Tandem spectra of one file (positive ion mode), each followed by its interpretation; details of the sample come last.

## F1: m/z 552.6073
**BIG PEAKS (20-100%)** 296.3327 [C20H42N+]	356.3871 [C23H50NO+]	357.3908	550.6260	552.6129 [C37H78NO+ precursor]
**MID-SIZE PEAKS (5-20%)** 297.3298	300.3236	338.3769 [C23H48N+]
**SMALL PEAKS (0-5%)** 273.2920	339.3845
ID: Best ion formula, uncertain: C37H78NO+. (p = 0.72). tR 10.5 min.

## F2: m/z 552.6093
**BIG PEAKS (20-100%)** 296.3311 [C20H42N+]	356.3885 [C23H50NO+]	550.6271	552.6048 [C37H78NO+ precursor]
**MID-SIZE PEAKS (5-20%)** 272.2858	297.3297	300.3231	338.3796 [C23H48N+]	339.3742	357.3922
ID: Best ion formula, uncertain: C37H78NO+. (p = 0.72). tR 10.5 min.

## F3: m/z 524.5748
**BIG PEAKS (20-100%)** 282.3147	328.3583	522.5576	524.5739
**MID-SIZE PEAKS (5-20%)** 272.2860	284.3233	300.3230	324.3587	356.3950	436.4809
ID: Best ion formula, uncertain: C35H74NO+. tR 10.5 min.

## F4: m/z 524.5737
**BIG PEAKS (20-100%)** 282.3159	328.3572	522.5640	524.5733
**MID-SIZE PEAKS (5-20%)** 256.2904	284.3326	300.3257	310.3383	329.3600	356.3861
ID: Ranked ion formulas (unconfirmed): C35H74NO+ 0.60. If right, neutral C35H73NO, [M+H]+. Under C35H74NO+: assigned ions: 328.3572 C21H46NO+, 300.3257 C19H42NO+, 284.3326 C19H42N+, 282.3159 C19H40N+. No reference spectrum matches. tR 10.5 min.

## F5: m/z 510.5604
**BIG PEAKS (20-100%)** 256.2662	272.2961 [C17H38NO+]	338.3779 [C23H48N+]	340.3945 [C23H50N+]	356.3906 [C23H50NO+]	508.5558
**MID-SIZE PEAKS (5-20%)** 273.2986	283.2627	300.3244	357.3921
ID: Composition C34H72NO+; not identified further. This scan alone may not settle the call. (p = 0.94). tR 10.6 min.

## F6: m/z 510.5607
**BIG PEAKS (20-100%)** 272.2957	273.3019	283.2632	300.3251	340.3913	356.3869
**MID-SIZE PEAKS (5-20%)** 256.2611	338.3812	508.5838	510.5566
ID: Composition C34H72NO+; not identified further. tR 10.6 min.

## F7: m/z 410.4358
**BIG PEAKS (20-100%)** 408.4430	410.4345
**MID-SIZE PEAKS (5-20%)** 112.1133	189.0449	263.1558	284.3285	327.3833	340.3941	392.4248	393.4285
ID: Composition C27H56NO+; not identified further. This scan alone may not settle the call. tR 10.7 min.

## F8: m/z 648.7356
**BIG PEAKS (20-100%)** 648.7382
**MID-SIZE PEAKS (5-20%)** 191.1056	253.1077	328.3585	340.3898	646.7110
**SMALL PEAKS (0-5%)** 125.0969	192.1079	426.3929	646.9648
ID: Best ion formula, uncertain: C45H94N+. This scan alone may not settle the call. tR 10.7 min.

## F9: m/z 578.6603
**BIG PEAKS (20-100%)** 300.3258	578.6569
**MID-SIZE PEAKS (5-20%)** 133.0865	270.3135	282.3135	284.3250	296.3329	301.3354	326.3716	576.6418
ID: Best ion formula, uncertain: C40H84N+. This scan alone may not settle the call. tR 10.8 min.

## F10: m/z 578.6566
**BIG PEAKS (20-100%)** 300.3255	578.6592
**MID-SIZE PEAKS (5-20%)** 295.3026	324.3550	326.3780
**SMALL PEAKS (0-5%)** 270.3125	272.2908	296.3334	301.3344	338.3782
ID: Best ion formula, uncertain: C40H84N+. tR 10.8 min.

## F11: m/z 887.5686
**BIG PEAKS (20-100%)** 887.5668 [C55H75N4O6+ precursor]
**MID-SIZE PEAKS (5-20%)** 391.1693 [C28H23O2+]	575.2714	827.5566 [C54H73N3O4+•]	830.5956
**SMALL PEAKS (0-5%)** 228.1303	279.1156 [C22H15+]	419.2363 [C31H31O+]	492.2345	809.5212 [C49H69N4O6+]
ID: Best ion formula, uncertain: C55H75N4O6+. This scan alone may not settle the call. (p = 0.74). tR 10.8 min.

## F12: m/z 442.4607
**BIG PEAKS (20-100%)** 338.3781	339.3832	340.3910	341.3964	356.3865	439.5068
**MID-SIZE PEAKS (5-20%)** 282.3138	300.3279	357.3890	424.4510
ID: Composition C28H60NO2+; not identified further. This scan alone may not settle the call. tR 10.9 min.

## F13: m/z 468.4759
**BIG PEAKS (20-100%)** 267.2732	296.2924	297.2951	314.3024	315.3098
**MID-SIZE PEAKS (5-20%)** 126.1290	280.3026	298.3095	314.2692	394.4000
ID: Best ion formula, uncertain: C30H62NO2+. This scan alone may not settle the call. tR 10.9 min.

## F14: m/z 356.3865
**BIG PEAKS (20-100%)** 300.3250 [C19H42NO+]	301.3283
**MID-SIZE PEAKS (5-20%)** 282.3152 [C19H40N+]	354.4075
**SMALL PEAKS (0-5%)** 283.3178	302.3317	310.3483
ID: Best ion formula, uncertain: C23H50NO+. May be an in-source fragment. (p = 0.63). tR 10.9 min.

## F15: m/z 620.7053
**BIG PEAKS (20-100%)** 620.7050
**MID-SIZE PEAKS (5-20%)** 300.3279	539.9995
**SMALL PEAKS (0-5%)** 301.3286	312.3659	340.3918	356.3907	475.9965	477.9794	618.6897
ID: Likely inorganic or metal-containing ion. This scan alone may not settle the call. (p = 0.77). tR 10.9 min.

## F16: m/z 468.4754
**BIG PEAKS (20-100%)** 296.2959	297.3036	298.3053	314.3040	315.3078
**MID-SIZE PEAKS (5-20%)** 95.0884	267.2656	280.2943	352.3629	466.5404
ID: Best ion formula, uncertain: C30H62NO2+. This scan alone may not settle the call. tR 11.0 min.

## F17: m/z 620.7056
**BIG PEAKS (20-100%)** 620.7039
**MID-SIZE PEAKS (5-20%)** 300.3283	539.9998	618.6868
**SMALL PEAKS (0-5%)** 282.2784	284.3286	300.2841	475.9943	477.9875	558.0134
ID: Likely inorganic or metal-containing ion. This scan alone may not settle the call. (p = 0.78). tR 11.0 min.

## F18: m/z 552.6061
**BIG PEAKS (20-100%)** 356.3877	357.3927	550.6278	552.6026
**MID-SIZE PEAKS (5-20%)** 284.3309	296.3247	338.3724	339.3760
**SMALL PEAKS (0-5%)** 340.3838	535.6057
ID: Best ion formula, uncertain: C37H78NO+. tR 11.0 min.

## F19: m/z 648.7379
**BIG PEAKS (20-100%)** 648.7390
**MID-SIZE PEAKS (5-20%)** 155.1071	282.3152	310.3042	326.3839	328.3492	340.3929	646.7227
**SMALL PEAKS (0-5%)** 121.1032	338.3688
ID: Best ion formula, uncertain: C45H94N+. tR 11.0 min.

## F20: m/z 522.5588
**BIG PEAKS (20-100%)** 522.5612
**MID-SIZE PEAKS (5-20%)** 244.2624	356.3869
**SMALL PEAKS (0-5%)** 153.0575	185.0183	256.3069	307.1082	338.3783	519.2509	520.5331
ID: Best ion formula, uncertain: C35H72NO+. This scan alone may not settle the call. tR 11.1 min.

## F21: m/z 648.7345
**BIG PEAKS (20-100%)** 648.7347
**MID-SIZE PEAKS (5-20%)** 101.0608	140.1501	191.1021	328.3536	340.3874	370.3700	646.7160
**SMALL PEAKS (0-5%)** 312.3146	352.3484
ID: Best ion formula, uncertain: C45H94N+. This scan alone may not settle the call. tR 11.1 min.

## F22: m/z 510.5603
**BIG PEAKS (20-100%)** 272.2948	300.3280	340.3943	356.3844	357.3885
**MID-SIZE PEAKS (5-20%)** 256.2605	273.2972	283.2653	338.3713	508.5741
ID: Composition C34H72NO+; not identified further. This scan alone may not settle the call. Much of the strong signal is not assigned to this ion. tR 11.1 min.

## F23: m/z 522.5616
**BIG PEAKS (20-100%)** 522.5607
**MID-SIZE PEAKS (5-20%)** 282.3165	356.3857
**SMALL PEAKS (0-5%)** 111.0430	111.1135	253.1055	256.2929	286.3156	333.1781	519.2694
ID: Best ion formula, uncertain: C35H72NO+. This scan alone may not settle the call. tR 11.1 min.

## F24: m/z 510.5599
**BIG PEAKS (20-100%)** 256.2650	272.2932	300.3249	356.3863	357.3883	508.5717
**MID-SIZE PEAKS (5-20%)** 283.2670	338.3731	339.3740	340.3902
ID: Composition C34H72NO+; not identified further. tR 11.1 min.

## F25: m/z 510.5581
**BIG PEAKS (20-100%)** 272.2936 [C17H38NO+]	283.2630	356.3873 [C23H50NO+]	357.3902
**MID-SIZE PEAKS (5-20%)** 273.2995	300.3244	301.3275	338.3825	340.3908	508.5365
ID: Best ion formula, uncertain: C34H72NO+. (p = 0.78). tR 11.1 min.

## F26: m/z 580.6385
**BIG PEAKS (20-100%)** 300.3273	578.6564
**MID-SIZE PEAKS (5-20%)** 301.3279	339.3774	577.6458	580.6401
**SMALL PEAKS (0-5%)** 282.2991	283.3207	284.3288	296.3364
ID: Best ion formula, uncertain: C39H82NO+. This scan alone may not settle the call. Much of the strong signal is not assigned to this ion. tR 11.2 min.

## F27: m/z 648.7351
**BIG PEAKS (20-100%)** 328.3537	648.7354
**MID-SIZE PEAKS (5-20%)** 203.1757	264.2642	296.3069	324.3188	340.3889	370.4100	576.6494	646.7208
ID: Best ion formula, uncertain: C45H94N+. This scan alone may not settle the call. tR 11.2 min.

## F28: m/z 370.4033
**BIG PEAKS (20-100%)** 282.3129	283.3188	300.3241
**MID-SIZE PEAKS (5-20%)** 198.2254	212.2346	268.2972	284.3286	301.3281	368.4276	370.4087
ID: Best ion formula, uncertain: C24H52NO+. This scan alone may not settle the call. tR 11.3 min.

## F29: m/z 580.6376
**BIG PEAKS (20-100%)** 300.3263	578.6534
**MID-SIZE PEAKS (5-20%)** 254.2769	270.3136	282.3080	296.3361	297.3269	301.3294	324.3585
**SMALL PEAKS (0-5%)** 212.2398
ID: Best ion formula, uncertain: C39H82NO+. This scan alone may not settle the call. tR 11.3 min.

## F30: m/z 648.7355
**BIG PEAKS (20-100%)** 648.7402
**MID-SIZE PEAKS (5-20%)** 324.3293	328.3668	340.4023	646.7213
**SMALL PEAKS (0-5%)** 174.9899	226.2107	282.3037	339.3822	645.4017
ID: Best ion formula, uncertain: C45H94N+. tR 11.3 min.

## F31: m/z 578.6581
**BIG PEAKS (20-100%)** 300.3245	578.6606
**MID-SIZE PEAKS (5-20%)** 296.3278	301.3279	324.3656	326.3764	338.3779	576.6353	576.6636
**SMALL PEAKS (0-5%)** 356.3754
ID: Best ion formula, uncertain: C40H84N+. tR 11.3 min.

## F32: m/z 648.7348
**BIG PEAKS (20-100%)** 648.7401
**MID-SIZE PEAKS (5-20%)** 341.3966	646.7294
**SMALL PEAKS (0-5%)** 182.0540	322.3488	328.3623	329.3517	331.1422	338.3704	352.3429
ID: Best ion formula, uncertain: C45H94N+. This scan alone may not settle the call. tR 11.3 min.

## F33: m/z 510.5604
**BIG PEAKS (20-100%)** 356.3872 [C23H50NO+]	357.3910
**MID-SIZE PEAKS (5-20%)** 272.2942 [C17H38NO+]	338.3793 [C23H48N+]	340.3920
**SMALL PEAKS (0-5%)** 256.2644	283.2593	339.3780	358.3946
ID: Best ion formula, uncertain: C34H72NO+. (p = 0.72). tR 11.4 min.

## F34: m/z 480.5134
**BIG PEAKS (20-100%)** 328.3577 [C21H46NO+]	356.3876 [C23H50NO+]	480.5124 [C32H66NO+ precursor]
**MID-SIZE PEAKS (5-20%)** 228.2326 [C14H30NO+]	229.2327	256.2610	284.2937 [C18H38NO+]	357.3881
**SMALL PEAKS (0-5%)** 95.0884	338.3689
ID: Best ion formula, uncertain: C32H66NO+. (p = 0.79). tR 11.5 min.
Chance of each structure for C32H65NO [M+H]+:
  0.14 N-tetradecyloctadecanamide, CCCCCCCCCCCCCCCCCC(=O)NCCCCCCCCCCCCCC
  0.11 N-hexadecylhexadecanamide, CCCCCCCCCCCCCCCCNC(=O)CCCCCCCCCCCCCCC
  0.08 N-octadecyltetradecanamide, CCCCCCCCCCCCCCCCCCNC(=O)CCCCCCCCCCCCC
  0.67 something else

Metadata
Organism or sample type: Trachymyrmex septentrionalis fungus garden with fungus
Acquired on: maXis
Study design: Fungus gardens of the ant Trachymyrmex septentrionalis colonized with the fungal strain JKS1884 were deconstructed into many sub-samples and extracted for metabolomics. The design maps chemistry across fungus garden pieces, with ants, blanks and standards as controls.
Run details: strain: JKS1884; material: fungus garden; method: C18 reverse phase, ESI positive, maXis Q-TOF; extract: dichloromethane-methanol 2:1
Dataset: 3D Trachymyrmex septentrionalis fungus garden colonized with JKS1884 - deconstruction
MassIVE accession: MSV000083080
